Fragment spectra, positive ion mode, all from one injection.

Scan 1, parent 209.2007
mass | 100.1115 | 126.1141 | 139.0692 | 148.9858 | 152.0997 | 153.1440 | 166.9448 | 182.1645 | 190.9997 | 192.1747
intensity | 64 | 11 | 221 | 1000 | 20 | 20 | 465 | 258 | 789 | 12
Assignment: The ion is C13H25N2+. This scan alone may not settle the call. Much of the strong signal is not assigned to this ion. RT 29.8 min.

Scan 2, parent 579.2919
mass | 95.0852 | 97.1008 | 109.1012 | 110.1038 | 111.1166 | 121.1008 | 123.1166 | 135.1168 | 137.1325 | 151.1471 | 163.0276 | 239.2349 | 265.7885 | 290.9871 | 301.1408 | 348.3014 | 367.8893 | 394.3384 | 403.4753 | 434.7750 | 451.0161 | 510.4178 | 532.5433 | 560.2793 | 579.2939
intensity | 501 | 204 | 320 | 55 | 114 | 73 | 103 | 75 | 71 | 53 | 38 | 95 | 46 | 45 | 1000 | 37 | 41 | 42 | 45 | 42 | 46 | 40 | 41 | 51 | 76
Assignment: Tentative composition C32H44NaO8+. RT 31.0 min.
Peak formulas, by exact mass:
579.2939: C32H44NaO8+ precursor
301.1408: C16H22NaO4+
151.1471: C11H19+
137.1325: C10H17+
135.1168: C10H15+
123.1166: C9H15+
121.1008: C9H13+
111.1166: C8H15+
109.1012: C8H13+
97.1008: C7H13+
95.0852: C7H11+

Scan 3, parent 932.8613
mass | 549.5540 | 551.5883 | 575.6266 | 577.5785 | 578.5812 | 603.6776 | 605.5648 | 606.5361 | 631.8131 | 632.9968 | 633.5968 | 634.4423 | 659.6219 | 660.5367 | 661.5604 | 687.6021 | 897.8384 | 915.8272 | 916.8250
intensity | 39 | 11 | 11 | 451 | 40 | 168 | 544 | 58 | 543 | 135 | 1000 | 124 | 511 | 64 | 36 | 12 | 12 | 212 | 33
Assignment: Tentative composition C59H114NO6+. RT 29.1 min.

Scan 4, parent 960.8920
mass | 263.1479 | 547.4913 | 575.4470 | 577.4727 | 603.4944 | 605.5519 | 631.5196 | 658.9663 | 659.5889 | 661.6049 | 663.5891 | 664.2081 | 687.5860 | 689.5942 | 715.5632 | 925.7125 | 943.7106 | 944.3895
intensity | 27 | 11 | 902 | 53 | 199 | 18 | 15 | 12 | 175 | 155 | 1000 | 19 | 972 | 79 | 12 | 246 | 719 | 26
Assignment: The ion is C61H118NO6+. This scan alone may not settle the call. Much of the strong signal is not assigned to this ion. RT 30.2 min.

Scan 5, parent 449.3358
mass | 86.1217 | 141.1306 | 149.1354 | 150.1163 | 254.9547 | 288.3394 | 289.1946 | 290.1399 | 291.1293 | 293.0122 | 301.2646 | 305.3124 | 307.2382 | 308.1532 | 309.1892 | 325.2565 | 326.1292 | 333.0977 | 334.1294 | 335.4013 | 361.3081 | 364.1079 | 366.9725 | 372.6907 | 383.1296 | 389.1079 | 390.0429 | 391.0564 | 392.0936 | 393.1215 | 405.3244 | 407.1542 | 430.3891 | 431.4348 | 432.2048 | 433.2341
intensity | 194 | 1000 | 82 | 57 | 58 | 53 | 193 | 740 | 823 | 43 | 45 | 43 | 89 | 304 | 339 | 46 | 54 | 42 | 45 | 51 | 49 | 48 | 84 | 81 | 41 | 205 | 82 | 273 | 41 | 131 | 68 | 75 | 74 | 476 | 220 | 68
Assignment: Tentative composition C26H45N2O4+. This scan alone may not settle the call. Much of the strong signal is not assigned to this ion. RT 30.3 min.

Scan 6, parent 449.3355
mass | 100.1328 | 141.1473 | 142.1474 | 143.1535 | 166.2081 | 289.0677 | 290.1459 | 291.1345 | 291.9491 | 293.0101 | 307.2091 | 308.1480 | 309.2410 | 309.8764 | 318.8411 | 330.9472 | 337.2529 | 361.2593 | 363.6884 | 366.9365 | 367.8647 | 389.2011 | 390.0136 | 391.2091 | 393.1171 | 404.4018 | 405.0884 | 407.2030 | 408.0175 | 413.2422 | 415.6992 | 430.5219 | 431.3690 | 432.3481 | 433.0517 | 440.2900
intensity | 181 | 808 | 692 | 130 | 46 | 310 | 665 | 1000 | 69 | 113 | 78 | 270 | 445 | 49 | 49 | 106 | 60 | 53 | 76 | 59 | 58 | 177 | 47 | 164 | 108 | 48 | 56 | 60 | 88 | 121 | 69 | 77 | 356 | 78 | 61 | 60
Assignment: Tentative composition C26H45N2O4+. This scan alone may not settle the call. Much of the strong signal is not assigned to this ion. RT 30.0 min.

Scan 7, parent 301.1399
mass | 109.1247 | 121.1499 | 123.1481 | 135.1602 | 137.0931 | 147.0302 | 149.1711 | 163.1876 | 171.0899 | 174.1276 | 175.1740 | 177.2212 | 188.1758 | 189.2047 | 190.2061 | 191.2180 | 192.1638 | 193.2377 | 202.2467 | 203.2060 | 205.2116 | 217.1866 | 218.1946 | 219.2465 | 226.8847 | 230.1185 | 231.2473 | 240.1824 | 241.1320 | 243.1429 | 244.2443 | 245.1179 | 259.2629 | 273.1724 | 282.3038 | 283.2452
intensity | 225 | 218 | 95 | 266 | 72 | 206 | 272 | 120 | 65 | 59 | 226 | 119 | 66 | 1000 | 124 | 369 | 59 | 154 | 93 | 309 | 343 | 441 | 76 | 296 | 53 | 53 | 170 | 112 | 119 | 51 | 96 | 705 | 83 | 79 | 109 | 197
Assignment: Tentative composition C16H22NaO4+. RT 29.1 min.

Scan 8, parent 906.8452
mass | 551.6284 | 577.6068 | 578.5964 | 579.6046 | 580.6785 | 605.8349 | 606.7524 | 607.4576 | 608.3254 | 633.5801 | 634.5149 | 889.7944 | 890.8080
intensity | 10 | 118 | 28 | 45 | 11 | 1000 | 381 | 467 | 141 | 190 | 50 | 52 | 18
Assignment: The ion is C57H112NO6+. RT 29.2 min.

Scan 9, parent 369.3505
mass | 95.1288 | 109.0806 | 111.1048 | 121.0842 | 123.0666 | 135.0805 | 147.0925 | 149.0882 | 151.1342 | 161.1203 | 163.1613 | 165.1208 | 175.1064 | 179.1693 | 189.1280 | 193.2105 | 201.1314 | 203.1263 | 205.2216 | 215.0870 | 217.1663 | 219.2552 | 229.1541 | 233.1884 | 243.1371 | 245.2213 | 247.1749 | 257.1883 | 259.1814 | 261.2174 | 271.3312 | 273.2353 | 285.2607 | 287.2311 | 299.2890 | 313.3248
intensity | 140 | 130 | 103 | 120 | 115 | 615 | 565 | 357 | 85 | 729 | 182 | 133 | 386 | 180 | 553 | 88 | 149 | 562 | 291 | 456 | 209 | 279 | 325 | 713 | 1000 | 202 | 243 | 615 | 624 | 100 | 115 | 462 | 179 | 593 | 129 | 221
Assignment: The ion is C27H45+. This scan alone may not settle the call. Much of the strong signal is not assigned to this ion. RT 30.4 min.

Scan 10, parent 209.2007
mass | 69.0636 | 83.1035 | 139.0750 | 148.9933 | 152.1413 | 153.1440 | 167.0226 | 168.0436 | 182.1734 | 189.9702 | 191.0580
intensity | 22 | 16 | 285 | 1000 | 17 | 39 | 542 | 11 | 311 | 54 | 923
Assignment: The ion is C13H25N2+. This scan alone may not settle the call. Much of the strong signal is not assigned to this ion. RT 29.4 min.

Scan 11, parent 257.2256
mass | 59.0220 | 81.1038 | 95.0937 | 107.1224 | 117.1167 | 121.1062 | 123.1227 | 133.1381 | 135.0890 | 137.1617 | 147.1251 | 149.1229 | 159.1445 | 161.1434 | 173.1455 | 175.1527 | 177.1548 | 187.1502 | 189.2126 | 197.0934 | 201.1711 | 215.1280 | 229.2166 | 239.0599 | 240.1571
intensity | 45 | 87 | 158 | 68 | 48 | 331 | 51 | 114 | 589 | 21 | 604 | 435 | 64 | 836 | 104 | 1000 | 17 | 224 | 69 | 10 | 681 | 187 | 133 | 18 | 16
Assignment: The ion is C19H29+. This scan alone may not settle the call. Much of the strong signal is not assigned to this ion. RT 29.1 min.

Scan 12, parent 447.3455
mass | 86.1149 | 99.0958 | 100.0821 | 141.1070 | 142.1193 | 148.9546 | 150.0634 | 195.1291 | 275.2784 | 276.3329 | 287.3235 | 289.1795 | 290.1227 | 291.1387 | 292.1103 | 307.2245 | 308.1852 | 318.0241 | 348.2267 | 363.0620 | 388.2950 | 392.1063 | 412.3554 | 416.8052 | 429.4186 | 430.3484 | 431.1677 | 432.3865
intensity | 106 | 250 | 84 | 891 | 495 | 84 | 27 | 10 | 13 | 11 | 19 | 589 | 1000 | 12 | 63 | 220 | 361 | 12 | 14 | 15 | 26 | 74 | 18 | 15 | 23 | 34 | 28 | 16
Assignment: Tentative composition C28H47O4+. Much of the strong signal is not assigned to this ion. RT 29.8 min.

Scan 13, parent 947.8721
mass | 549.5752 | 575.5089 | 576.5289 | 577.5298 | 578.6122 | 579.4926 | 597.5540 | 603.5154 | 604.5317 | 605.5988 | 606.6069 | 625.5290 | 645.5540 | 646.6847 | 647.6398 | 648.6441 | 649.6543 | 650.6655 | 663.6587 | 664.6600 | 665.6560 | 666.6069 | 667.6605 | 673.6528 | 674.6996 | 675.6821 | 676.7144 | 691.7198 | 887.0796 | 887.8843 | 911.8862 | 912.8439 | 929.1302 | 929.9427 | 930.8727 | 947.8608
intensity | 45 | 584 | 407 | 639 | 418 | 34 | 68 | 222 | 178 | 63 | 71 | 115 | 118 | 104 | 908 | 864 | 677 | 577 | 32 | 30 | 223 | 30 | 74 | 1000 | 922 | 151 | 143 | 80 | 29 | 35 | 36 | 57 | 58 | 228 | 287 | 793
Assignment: Tentative composition C59H115N2O6+. This scan alone may not settle the call. RT 29.2 min.

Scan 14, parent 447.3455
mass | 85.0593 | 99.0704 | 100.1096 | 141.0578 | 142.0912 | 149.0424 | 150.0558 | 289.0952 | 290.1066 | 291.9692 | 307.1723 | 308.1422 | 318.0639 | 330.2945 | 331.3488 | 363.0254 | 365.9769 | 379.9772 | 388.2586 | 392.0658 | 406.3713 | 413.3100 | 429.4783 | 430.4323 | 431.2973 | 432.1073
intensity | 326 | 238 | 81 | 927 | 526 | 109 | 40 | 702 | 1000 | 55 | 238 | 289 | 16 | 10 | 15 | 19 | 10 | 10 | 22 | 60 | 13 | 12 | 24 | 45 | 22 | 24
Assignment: Tentative composition C28H47O4+. This scan alone may not settle the call. Much of the strong signal is not assigned to this ion. RT 30.4 min.

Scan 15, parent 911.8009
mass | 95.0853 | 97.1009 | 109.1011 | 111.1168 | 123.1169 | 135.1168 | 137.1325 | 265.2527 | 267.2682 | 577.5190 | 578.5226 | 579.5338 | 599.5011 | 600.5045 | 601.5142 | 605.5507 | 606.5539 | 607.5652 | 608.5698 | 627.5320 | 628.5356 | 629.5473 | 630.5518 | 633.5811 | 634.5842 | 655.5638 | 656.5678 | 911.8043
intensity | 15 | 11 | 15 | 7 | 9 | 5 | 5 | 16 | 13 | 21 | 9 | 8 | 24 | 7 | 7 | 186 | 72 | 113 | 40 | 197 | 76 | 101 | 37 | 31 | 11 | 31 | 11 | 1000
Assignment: C57H108NaO6+; most likely C57H108O6 as [M+Na]+. No structure assigned. Class: Glycerolipids. RT 29.2 min.
Peak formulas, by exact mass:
911.8043: C57H108NaO6+ precursor
655.5638: C41H76NaO4+
627.5320: C39H72NaO4+
605.5507: C39H73O4+
599.5011: C37H68NaO4+
577.5190: C37H69O4+
267.2682: C18H35O+
265.2527: C18H33O+
123.1169: C9H15+
109.1011: C8H13+
97.1009: C7H13+
95.0853: C7H11+

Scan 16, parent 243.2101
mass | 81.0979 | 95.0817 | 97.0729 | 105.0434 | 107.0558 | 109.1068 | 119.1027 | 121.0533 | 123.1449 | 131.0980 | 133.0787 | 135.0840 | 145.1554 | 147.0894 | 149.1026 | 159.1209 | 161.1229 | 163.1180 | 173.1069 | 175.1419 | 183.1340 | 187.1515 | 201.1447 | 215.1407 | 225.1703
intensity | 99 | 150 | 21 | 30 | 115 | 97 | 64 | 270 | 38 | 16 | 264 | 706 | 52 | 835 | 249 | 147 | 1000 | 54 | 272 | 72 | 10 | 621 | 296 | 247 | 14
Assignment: The ion is C18H27+. This scan alone may not settle the call. Much of the strong signal is not assigned to this ion. RT 29.1 min.

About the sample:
Sample origin: Homo sapiens
Method: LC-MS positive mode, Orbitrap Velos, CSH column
Extract: modified Folch chloroform/methanol
Material: plasma
Dataset: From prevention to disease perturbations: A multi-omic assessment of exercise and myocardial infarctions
